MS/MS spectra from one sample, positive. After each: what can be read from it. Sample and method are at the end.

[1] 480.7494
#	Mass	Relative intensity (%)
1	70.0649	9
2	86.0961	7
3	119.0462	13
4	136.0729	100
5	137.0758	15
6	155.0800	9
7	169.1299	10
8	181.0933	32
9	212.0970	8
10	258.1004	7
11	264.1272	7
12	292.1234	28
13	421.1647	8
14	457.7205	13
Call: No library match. Formula: undetermined. Small ions: 86.0961 C5H12N+, 70.0649 C4H8N+. Elutes at 295 s.

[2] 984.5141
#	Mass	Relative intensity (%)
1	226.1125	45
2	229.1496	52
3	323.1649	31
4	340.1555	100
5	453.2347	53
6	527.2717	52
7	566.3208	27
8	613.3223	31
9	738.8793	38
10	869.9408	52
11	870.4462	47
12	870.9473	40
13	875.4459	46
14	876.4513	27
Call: Tentative composition C49H78NO19+. This ion alone may not settle the call. Elutes at 297 s.

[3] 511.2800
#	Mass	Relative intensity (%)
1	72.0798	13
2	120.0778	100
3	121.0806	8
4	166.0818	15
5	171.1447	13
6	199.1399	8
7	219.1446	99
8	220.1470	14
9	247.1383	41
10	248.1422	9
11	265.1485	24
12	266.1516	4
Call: Tentative composition C29H39N2O6+. This spectrum alone may not be enough to confirm it. Elutes at 309 s.

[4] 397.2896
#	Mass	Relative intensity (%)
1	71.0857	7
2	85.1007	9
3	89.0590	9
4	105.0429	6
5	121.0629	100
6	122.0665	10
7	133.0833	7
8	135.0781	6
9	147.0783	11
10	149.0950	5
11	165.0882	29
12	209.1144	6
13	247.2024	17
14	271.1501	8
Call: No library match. Formula: undetermined. Small ions: 89.0590 C4H9O2+, 85.1007 C6H13+, 71.0857 C5H11+. Elutes at 462 s.

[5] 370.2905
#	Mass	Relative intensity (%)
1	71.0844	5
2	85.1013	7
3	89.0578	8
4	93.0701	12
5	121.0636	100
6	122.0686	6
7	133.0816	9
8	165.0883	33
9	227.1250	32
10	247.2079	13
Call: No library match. Formula: undetermined. Small ions: 93.0701 C7H9+, 85.1013 C6H13+. Elutes at 464 s.

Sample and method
Source given for the study: food metagenome
Mass spectrometer: maXis
Material: food
Extract: ethanol-water
Method: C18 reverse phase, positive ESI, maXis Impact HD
Dataset: GFOP - Food - Plate1-26;28
